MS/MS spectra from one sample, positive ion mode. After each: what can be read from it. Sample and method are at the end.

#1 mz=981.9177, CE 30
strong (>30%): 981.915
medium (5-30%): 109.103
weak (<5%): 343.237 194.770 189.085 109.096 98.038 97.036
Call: Tentative composition C63H122NaO5+. This ion alone may not settle the call. RT 1216 s.

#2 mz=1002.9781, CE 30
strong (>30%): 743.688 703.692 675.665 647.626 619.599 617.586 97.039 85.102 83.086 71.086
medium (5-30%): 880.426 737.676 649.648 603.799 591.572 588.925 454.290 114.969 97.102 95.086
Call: Tentative composition C65H128NO5+. RT 1216 s.

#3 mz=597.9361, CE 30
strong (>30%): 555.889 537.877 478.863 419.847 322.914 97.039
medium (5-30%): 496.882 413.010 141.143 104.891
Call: Reads as inorganic or metal-containing ion. Estimated probability 0.80. RT 1216 s.

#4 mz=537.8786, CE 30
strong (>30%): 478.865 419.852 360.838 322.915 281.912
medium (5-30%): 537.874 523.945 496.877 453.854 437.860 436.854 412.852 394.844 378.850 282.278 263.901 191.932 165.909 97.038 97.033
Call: Reads as inorganic or metal-containing ion. Estimated probability 0.80. RT 1217 s.

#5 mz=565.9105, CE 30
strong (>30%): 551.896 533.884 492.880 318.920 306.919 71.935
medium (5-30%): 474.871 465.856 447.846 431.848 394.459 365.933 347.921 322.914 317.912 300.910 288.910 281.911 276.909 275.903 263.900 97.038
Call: Reads as inorganic or metal-containing ion. Estimated probability 0.80. RT 1217 s.

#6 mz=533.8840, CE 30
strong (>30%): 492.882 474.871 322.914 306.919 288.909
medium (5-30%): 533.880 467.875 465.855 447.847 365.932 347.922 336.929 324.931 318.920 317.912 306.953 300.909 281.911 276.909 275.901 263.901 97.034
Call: Reads as inorganic or metal-containing ion. Estimated probability 0.80. RT 1218 s.

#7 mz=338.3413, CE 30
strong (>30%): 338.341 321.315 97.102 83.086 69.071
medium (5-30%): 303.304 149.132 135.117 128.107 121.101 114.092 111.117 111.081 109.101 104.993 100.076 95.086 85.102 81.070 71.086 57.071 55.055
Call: Likely formula C22H43NO ([M+H]+, ion C22H44NO+). Likely class: Fatty Acyls. Estimated probability 0.94. RT 1219 s.
Assigned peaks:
  55.055 = C4H7+
  57.071 = C4H9+
  69.071 = C5H9+
  71.086 = C5H11+
  81.070 = C6H9+
  83.086 = C6H11+
  85.102 = C6H13+
  95.086 = C7H11+
  97.102 = C7H13+
  100.076 = C5H10NO+
  109.101 = C8H13+
  111.081 = C7H11O+
  111.117 = C8H15+
  114.092 = C6H12NO+
  121.101 = C9H13+
  128.107 = C7H14NO+
  135.117 = C10H15+
  149.132 = C11H17+
  338.341 = C22H44NO+ precursor

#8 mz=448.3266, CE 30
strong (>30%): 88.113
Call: Low-mass fragments fit 88.113 C5H14N+. Tentative formulas, best first: C23H46NO7+, score 0.80. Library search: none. RT 1219 s.

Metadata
Sample origin: Mus musculus
Acquired on: Thermo Q Exactive Plus Orbitrap
Method: positive ionization, reversed phase lipidomics
Strain: N2A Piezo1 knockout cell line
Time: 48 hours after transfection
Material: Neuro2A cells
Sample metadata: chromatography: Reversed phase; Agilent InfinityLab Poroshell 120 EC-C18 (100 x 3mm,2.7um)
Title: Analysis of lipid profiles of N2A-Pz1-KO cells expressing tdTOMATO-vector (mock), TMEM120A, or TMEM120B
